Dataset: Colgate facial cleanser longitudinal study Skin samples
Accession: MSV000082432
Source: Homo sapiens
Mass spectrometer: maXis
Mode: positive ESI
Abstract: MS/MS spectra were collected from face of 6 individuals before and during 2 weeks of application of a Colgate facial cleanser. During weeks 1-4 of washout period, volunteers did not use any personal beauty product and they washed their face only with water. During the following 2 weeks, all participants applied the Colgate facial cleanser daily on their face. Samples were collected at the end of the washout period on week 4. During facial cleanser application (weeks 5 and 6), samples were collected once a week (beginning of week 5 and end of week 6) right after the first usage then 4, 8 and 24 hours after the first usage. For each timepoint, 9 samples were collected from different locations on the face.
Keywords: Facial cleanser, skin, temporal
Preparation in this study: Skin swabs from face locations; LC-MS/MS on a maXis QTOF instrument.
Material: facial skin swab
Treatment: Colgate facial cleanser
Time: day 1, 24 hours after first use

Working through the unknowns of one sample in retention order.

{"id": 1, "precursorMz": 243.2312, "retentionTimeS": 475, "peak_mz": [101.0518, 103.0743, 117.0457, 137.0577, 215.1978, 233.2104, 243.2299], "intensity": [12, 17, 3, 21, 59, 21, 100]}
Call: Ion C15H31O2+, likely [M+H]+ of C15H30O2; structure open.

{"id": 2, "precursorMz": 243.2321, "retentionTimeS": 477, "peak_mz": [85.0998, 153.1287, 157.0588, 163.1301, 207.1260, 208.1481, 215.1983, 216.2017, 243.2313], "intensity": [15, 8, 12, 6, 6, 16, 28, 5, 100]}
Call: Ion C15H31O2+, likely [M+H]+ of C15H30O2; structure open.

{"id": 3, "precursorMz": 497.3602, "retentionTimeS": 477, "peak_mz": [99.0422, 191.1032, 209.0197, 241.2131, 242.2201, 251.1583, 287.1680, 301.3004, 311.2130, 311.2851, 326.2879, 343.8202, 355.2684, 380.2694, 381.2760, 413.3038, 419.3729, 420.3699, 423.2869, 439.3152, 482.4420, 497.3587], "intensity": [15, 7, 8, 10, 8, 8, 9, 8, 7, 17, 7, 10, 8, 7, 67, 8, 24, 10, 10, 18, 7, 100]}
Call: Ion formula C30H50NaO4+; adduct and structure open. A better scan would help confirm this.

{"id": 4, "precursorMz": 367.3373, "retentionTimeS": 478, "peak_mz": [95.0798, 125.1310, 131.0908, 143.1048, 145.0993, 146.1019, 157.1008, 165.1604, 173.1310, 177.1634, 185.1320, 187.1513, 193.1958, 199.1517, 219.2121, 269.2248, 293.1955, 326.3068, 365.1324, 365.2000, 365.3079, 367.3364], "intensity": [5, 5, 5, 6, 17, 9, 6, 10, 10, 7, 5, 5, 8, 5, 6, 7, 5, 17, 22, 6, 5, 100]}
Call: Ion formula C27H43+; adduct and structure open. A better scan would help confirm this.

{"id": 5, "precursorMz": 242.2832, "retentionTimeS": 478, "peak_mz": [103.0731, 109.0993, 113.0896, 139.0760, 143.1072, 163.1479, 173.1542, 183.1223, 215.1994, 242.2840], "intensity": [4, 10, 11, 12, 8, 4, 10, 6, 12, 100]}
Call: Tentative composition C16H36N+.

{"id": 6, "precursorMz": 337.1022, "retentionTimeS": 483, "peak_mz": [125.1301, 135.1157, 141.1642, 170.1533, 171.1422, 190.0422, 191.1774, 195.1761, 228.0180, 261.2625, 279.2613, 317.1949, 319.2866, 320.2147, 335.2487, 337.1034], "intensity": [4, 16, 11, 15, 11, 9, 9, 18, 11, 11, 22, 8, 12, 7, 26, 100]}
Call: Tentative composition C18H18NaO5+. A better scan would help confirm this.

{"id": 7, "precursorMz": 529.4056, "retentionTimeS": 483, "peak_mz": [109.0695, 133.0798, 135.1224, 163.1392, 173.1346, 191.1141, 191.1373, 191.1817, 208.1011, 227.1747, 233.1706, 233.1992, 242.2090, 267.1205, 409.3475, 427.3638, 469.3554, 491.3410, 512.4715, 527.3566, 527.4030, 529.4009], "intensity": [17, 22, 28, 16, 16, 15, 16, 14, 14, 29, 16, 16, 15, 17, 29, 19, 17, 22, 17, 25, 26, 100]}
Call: Tentative composition C28H58NaO7+. This ion alone may not settle the call. Much of the strong signal is not assigned to this ion.

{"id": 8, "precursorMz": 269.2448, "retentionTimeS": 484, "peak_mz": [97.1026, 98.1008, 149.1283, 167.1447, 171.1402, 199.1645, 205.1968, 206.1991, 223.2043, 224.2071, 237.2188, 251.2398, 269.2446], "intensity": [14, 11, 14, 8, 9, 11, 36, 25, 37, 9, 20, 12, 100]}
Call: Ion formula C17H33O2+; adduct and structure open. A better scan would help confirm this.

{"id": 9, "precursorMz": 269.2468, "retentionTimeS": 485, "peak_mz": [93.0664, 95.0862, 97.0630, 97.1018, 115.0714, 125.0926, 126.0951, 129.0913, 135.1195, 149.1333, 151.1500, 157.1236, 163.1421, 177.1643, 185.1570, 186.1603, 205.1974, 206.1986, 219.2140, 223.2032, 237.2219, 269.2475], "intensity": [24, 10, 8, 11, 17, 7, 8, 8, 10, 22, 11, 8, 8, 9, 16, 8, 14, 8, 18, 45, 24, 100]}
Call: Ion C17H33O2+, likely [M+H]+ of C17H32O2; structure open.

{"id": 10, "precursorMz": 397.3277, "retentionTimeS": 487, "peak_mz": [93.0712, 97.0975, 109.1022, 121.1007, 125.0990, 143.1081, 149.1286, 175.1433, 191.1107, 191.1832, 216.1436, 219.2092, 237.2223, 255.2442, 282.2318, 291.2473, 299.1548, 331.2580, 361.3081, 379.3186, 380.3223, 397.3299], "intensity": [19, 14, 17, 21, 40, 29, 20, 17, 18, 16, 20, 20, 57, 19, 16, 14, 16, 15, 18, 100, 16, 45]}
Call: Tentative composition C24H45O4+. A better scan would help confirm this.

{"id": 11, "precursorMz": 945.7061, "retentionTimeS": 487, "peak_mz": [101.0942, 115.1112, 117.0905, 159.1355, 173.1539, 174.1577, 175.1331, 191.1653, 231.1942, 232.1988, 233.1752, 249.2064, 289.2390, 290.2399, 291.2202, 307.2476, 347.2728, 349.2551, 365.2855, 943.6646, 945.7004], "intensity": [6, 26, 10, 4, 100, 6, 7, 7, 42, 7, 5, 13, 12, 5, 6, 6, 3, 6, 4, 3, 13], "ann": ["", "C7H15O+", "C6H13O2+", "", "C10H21O2+", "", "C9H19O3+", "", "C13H27O3+", "", "C12H25O4+", "C13H29O4+", "", "", "", "C16H35O5+", "", "C18H37O6+", "", "", "C49H101O16+ precursor"]}
Call: Tentative composition C49H101O16+. Class: Organooxygen compounds. (p = 0.53).
Candidates for C49H100O16 [M+H]+, with the chance of each: CCCCOC(C)COC(C)COC(C)COC(C)COC(C)COC(C)COC(C)COC(C)COC(C)COC(C)COC(C)COC(C)COC(C)COC(C)COC(C)CO 11%; CCCCOCC(C)OCC(C)OCC(C)OCC(C)OCC(C)OCC(C)OCC(C)OCC(C)OCC(C)OCC(C)OCC(C)OCC(C)OCC(C)OCC(C)OCC(C)O (in silico) 7%; CC(C)COC(C)COC(C)COC(C)COC(C)COC(C)COC(C)COC(C)COC(C)COC(C)COC(C)COC(C)COC(C)COC(C)COC(C)COC(C)CO 6%; something else 76%

{"id": 12, "precursorMz": 945.7094, "retentionTimeS": 489, "peak_mz": [115.1109, 116.1163, 117.0973, 173.1523, 175.1274, 191.1648, 231.1947, 232.1943, 233.1744, 234.1712, 247.1906, 249.2071, 289.2406, 291.2129, 307.2446, 347.2755, 455.2807, 481.3711, 513.3533, 541.3947, 943.6808, 945.7007], "intensity": [39, 7, 7, 100, 12, 23, 66, 16, 7, 6, 11, 20, 18, 12, 13, 10, 8, 8, 6, 7, 8, 20], "ann": ["C7H15O+", "", "", "C10H21O2+", "", "C10H23O3+", "C13H27O3+", "", "C12H25O4+", "", "C13H27O4+", "C13H29O4+", "", "", "C16H35O5+", "C19H39O5+", "", "C25H53O8+", "", "C27H57O10+", "", "C49H101O16+ precursor"]}
Call: Tentative composition C49H101O16+. (p = 0.53).
Candidates for C49H100O16 [M+H]+, with the chance of each: CCCCOC(C)COC(C)COC(C)COC(C)COC(C)COC(C)COC(C)COC(C)COC(C)COC(C)COC(C)COC(C)COC(C)COC(C)COC(C)CO 11%; CCCCOCC(C)OCC(C)OCC(C)OCC(C)OCC(C)OCC(C)OCC(C)OCC(C)OCC(C)OCC(C)OCC(C)OCC(C)OCC(C)OCC(C)OCC(C)O (in silico) 7%; CC(C)COC(C)COC(C)COC(C)COC(C)COC(C)COC(C)COC(C)COC(C)COC(C)COC(C)COC(C)COC(C)COC(C)COC(C)COC(C)CO 6%; something else 76%

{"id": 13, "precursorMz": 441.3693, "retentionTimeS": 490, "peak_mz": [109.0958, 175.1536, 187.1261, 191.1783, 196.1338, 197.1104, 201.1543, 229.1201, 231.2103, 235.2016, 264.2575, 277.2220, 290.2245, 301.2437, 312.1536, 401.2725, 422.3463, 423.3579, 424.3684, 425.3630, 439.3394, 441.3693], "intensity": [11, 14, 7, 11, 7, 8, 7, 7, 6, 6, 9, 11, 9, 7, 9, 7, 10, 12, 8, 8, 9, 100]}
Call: Ion formula C30H49O2+; adduct and structure open. A better scan would help confirm this.

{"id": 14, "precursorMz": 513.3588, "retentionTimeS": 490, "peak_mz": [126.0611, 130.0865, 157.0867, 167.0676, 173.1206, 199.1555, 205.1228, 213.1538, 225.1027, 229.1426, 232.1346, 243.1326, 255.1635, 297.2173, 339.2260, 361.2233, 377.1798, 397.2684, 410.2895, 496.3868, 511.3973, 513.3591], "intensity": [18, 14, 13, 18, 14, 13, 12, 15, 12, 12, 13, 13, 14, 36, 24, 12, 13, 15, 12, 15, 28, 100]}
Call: Tentative composition C32H49O5+. A better scan would help confirm this. Much of the strong signal is not assigned to this ion.

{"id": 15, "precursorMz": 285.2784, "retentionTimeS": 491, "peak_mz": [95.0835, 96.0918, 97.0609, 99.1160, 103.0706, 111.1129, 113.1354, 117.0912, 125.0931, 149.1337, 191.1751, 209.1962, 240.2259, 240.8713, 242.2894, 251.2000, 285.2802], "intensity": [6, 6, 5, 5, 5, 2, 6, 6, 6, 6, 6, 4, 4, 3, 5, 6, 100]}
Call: Tentative composition C18H37O2+. A better scan would help confirm this.

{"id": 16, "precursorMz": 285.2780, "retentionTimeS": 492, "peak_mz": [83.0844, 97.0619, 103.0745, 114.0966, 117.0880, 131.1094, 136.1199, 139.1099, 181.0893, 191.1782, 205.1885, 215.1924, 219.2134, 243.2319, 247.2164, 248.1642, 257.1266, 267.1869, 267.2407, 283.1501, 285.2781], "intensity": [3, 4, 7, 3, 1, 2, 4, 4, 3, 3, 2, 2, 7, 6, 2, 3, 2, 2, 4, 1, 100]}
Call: Ion C18H37O2+, likely [M+H]+ of C18H36O2; structure open.

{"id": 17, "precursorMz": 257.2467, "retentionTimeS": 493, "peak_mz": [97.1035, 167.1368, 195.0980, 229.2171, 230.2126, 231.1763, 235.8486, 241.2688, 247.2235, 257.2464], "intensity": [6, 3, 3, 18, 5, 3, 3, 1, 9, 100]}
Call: Ion formula C16H33O2+; adduct and structure open. A better scan would help confirm this.

{"id": 18, "precursorMz": 247.1662, "retentionTimeS": 494, "peak_mz": [124.0872, 125.0904, 148.0863, 206.1476, 247.1669], "intensity": [100, 22, 13, 13, 60], "ann": ["C6H10N3+ (loss of C6H9N3)", "", "C8H10N3+ (loss of C4H9N3)", "", "C12H19N6+ precursor"]}
Call: Ion formula C12H19N6+; adduct and structure open. A better scan would help confirm this. (p = 0.94)

{"id": 19, "precursorMz": 257.2464, "retentionTimeS": 495, "peak_mz": [101.0576, 103.0756, 110.1005, 111.1173, 125.1322, 129.0894, 139.0761, 145.1107, 163.1513, 171.1398, 198.1153, 201.1876, 207.2046, 214.2113, 229.2158, 230.2173, 247.2270, 248.2311, 257.2473], "intensity": [3, 3, 5, 3, 3, 3, 3, 3, 2, 2, 2, 3, 2, 2, 60, 8, 17, 2, 100], "ann": ["", "C5H11O2+ (loss of C11H22)", "", "C8H15+ (loss of C8H18O2)", "C9H17+ (loss of C7H16O2)", "C7H13O2+ (loss of C9H20)", "", "", "", "", "", "", "", "", "C14H29O2+ (loss of C2H4)", "", "", "", "C16H33O2+ precursor"]}
Call: [M+H]+ of C16H32O2; a weak lead is Ethyl myristate, CCCCCCCCCCCCCC(=O)OCC or something close to it. Class: Fatty Acyls. (p = 0.68).
Candidates for C16H32O2 [M+H]+, with the chance of each: Ethyl myristate, CCCCCCCCCCCCCC(=O)OCC 68%; something else 32%

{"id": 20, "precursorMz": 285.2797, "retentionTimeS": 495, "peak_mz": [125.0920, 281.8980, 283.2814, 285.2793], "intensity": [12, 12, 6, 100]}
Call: Tentative composition C18H37O2+.

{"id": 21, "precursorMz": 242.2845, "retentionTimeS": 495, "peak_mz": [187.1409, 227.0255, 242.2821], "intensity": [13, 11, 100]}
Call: Tentative composition C16H36N+. A better scan would help confirm this.

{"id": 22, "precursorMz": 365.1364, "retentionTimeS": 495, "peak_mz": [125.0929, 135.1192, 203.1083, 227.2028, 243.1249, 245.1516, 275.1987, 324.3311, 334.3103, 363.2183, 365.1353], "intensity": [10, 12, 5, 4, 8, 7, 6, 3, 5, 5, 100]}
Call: Tentative composition C20H22NaO5+. A better scan would help confirm this.
